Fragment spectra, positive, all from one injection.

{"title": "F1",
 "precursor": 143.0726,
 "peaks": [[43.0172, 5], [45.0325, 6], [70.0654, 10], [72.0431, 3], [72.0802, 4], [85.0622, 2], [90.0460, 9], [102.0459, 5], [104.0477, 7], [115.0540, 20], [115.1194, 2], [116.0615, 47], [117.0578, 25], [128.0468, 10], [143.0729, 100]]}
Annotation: Mass differences fit HCN to 116.0615. Small ions: 115.0540 C9H7+. No confident formula. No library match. RT = 1376 s

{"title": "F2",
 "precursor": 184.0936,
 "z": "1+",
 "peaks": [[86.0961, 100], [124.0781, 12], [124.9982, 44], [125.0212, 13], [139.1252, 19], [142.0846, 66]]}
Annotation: Best ion formula, uncertain: C7H15NNaO3+. The call may need more than this one scan. RT = 1399 s.
Possible structures for C7H16NO3 [M+Na]+ (probability): Carnitine, C[N+](C)(C)CC(O)CC(=O)O 0.25; other 0.75
Peaks: 142.0846 C5H13NNaO2+ (C2H2O lost); 125.0212 C4H6NaO3+ (C3H9N lost); 86.0961 C5H12N+ (C2H3NaO3 lost)

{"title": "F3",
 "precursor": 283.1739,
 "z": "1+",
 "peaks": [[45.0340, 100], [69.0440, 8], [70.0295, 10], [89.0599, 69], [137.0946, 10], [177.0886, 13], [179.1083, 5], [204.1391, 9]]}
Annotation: Best ion formula, uncertain: C12H27O7+. May be an in-source fragment. RT = 1395 s.
Peaks: 89.0599 C4H9O2+; 45.0340 C2H5O+

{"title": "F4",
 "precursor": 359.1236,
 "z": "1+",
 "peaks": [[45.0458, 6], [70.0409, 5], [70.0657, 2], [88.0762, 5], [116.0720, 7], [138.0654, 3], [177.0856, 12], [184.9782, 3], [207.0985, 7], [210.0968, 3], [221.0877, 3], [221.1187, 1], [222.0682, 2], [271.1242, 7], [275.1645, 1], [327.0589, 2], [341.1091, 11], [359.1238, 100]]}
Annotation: Small ions: 88.0762 C4H10NO+, 70.0657 C4H8N+. Commonly read as 70.0657 (proline immonium), though other structures fit. No confident formula. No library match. RT = 1395 s

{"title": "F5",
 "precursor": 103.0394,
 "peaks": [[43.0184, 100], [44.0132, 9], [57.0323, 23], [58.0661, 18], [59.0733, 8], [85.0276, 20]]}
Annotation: Tentatively Acetoacetic acid, CC(=O)CC(=O)O (C4H6O3, [M+H]+). RT = 1427 s.
Possible structures for C4H6O3 [M+H]+ (probability): Acetoacetic acid, CC(=O)CC(=O)O 0.61; other 0.39
Peaks: 85.0276 C4H5O2+ (H2O lost); 57.0323 C3H5O+ (CH2O2 lost); 43.0184 C2H3O+ (C2H4O2 lost)

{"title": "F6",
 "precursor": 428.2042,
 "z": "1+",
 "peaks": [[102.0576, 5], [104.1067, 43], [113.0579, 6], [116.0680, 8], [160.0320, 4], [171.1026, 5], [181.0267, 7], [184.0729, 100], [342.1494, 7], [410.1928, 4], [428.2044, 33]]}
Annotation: Probably LPC 9:1;O2, C17H34NO9P, as [M+H]+. This scan alone may not settle the call. RT = 1421 s.
Peaks: 428.2044 precursor; 410.1928 C17H33NO8P+ (H2O lost); 184.0729 C5H15NO4P+; 181.0267 C5H10O5P+; 171.1026 C9H15O3+; 104.1067 C5H14NO+

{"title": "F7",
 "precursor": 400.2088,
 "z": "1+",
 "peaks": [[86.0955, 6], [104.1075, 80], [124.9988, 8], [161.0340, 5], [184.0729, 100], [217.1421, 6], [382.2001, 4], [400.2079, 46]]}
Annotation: Tentatively the lipid LPC 8:0;O (C16H34NO8P, [M+H]+). RT = 1450 s.
Peaks: 400.2079 precursor; 382.2001 C16H33NO7P+ (H2O lost); 217.1421 C11H21O4+; 184.0729 C5H15NO4P+; 124.9988 C2H6O4P+; 104.1075 C5H14NO+; 86.0955 C5H12N+

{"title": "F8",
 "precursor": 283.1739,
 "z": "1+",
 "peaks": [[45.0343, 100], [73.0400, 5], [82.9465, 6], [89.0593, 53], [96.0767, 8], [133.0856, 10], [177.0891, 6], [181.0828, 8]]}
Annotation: Tentatively Hexaethylene glycol, OCCOCCOCCOCCOCCOCCO (C12H26O7, [M+H]+). Another ion of the same compound would help confirm this. RT = 1430 s.
Peaks: 133.0856 C6H13O3+; 89.0593 C4H9O2+; 45.0343 C2H5O+

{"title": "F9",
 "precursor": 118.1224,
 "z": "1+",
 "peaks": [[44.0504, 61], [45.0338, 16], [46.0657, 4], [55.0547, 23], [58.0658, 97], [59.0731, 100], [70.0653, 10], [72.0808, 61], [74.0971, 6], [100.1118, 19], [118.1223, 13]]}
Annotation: Likely N,N-Diethylethanolamine, CCN(CC)CCO (C6H15NO, [M+H]+). RT = 1447 s.
Possible structures for C6H15NO [M+H]+ (probability): N,N-Diethylethanolamine, CCN(CC)CCO 0.79; other 0.21
Peaks: 118.1223 precursor; 100.1118 C6H14N+ (H2O lost); 74.0971 C4H12N+ (C2H4O lost); 72.0808 C4H10N+ (C2H6O lost); 70.0653 C4H8N+ (C2H8O lost); 58.0658 C3H8N+ (C3H8O lost); 55.0547 C4H7+ (C2H9NO lost); 46.0657 C2H8N+ (C4H8O lost); 45.0338 C2H5O+ (C4H11N lost); 44.0504 C2H6N+ (C4H10O lost)

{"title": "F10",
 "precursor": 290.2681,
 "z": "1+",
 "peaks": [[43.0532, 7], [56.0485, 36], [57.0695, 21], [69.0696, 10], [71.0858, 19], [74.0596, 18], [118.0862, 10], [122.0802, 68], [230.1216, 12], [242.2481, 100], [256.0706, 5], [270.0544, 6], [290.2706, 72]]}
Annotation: C16H36NO3+; most likely C16H35NO3 as [M+H]+. No structure assigned. Class: Organonitrogen compounds. RT = 1417 s.
Possible structures for C16H35NO3 [M+H]+ (probability): N,N-bis(2-hydroxyethyl)dodecan-1-amine oxide, CCCCCCCCCCCC[N+]([O-])(CCO)CCO 0.49; other 0.51
Peaks: 290.2706 precursor; 242.2481 C15H32NO+ (CH4O2 lost); 122.0802 C4H12NO3+; 118.0862 C5H12NO2+; 74.0596 C3H8NO+; 71.0858 C5H11+; 69.0696 C5H9+; 57.0695 C4H9+; 56.0485 C3H6N+; 43.0532 C3H7+

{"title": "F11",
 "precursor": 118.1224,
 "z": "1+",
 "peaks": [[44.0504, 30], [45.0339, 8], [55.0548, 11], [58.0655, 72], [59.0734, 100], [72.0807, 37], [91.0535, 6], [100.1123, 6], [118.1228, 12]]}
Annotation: Likely N,N-Diethylethanolamine, CCN(CC)CCO (C6H15NO, [M+H]+). Class: Organonitrogen compounds. RT = 1410 s.
Possible structures for C6H15NO [M+H]+ (probability): N,N-Diethylethanolamine, CCN(CC)CCO 0.80; other 0.20
Peaks: 118.1228 precursor; 100.1123 C6H14N+ (H2O lost); 72.0807 C4H10N+ (C2H6O lost); 58.0655 C3H8N+ (C3H8O lost); 55.0548 C4H7+ (C2H9NO lost); 45.0339 C2H5O+ (C4H11N lost); 44.0504 C2H6N+ (C4H10O lost)

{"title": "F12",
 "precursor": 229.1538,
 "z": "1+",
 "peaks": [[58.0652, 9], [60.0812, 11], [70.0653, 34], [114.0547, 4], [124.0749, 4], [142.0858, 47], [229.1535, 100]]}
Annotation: Tentatively Tmap, CC(C(=O)N1CCCC1C(=O)[O-])[N+](C)(C)C or a related isomer (C11H21N2O3, [M]+). RT = 1406 s.
Possible structures for C11H20N2O3 [M]+ (probability): Tmap, CC(C(=O)N1CCCC1C(=O)[O-])[N+](C)(C)C 0.41; other 0.59
Peaks: 229.1535 precursor; 142.0858 C7H12NO2+ (C4H9NO lost); 124.0749 C7H10NO+; 114.0547 C5H8NO2+; 70.0653 C4H8N+; 60.0812 C3H10N+; 58.0652 C3H8N+

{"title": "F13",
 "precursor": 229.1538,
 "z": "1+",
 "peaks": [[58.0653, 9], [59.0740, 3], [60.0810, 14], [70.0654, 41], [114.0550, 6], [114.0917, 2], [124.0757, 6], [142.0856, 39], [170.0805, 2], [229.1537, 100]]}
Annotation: Tentatively Tmap, CC(C(=O)N1CCCC1C(=O)[O-])[N+](C)(C)C or a related isomer (C11H21N2O3, [M]+). Class: Carboxylic acids and derivatives. RT = 1439 s.
Possible structures for C11H20N2O3 [M]+ (probability): Tmap, CC(C(=O)N1CCCC1C(=O)[O-])[N+](C)(C)C 0.41; other 0.59
Peaks: 229.1537 precursor; 170.0805 C8H12NO3+ (C3H9N lost); 142.0856 C7H12NO2+ (C4H9NO lost); 124.0757 C7H10NO+; 114.0917 C6H12NO+; 114.0550 C5H8NO2+; 70.0654 C4H8N+; 60.0810 C3H10N+; 58.0653 C3H8N+

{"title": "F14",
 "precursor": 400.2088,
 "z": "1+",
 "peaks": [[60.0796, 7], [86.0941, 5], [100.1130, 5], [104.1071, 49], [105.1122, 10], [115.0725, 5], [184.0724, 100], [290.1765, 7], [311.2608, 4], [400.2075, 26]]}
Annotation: Tentatively the lipid LPC 8:0;O (C16H34NO8P, [M+H]+). RT = 1414 s.
Peaks: 400.2075 precursor; 184.0724 C5H15NO4P+; 104.1071 C5H14NO+; 100.1130 C6H14N+; 60.0796 C3H10N+

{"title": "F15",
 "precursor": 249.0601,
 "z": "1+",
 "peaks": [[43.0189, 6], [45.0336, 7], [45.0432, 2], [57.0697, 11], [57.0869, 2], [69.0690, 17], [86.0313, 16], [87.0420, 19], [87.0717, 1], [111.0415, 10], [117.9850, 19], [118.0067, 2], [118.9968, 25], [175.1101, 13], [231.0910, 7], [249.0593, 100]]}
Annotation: Small ions: 57.0697 C4H9+, 45.0336 C2H5O+, 43.0189 C2H3O+. No confident formula. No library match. RT = 1389 s

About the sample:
Source: Homo sapiens
MS platform: 6545 Q-TOF LC/MS
Project: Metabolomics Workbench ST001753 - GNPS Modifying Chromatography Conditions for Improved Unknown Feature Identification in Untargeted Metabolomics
Tags: GNPS
